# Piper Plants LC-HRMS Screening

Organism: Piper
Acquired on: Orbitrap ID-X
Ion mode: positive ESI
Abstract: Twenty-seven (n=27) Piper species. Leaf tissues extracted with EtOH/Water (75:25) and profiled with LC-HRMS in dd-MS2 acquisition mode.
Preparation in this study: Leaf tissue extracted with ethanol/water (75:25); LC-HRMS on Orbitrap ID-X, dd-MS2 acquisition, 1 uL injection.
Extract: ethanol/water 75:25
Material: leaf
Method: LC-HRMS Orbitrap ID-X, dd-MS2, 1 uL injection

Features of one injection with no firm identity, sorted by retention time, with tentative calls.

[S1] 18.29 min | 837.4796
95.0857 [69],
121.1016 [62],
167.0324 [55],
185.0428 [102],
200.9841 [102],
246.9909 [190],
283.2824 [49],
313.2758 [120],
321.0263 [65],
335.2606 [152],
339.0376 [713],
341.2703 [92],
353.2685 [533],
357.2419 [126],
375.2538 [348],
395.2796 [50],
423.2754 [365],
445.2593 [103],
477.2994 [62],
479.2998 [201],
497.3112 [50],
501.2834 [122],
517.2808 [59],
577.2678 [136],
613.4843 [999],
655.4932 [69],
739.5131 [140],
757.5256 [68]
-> Small ions: 121.1016 C9H13+, 95.0857 C7H11+. No formula scored well. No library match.

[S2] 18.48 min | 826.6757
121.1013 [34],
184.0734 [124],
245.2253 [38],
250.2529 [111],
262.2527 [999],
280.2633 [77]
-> Likely formula C48H91NO9 ([M+H]+, ion C48H92NO9+). Likely class: Sphingolipids. (p = 0.91).
Assigned peaks: 280.2633 = C18H34NO+ | 262.2527 = C18H32N+ | 250.2529 = C17H32N+ | 184.0734 = C9H12O4+•

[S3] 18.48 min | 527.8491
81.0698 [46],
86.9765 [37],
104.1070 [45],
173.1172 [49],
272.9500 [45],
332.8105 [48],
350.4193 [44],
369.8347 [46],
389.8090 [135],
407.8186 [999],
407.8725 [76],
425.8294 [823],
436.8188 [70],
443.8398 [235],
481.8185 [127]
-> Likely inorganic or metal-containing ion. (p = 0.80)

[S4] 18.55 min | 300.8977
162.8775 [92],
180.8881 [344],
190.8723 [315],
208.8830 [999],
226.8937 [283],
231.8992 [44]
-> Likely inorganic or metal-containing ion. (p = 0.80)
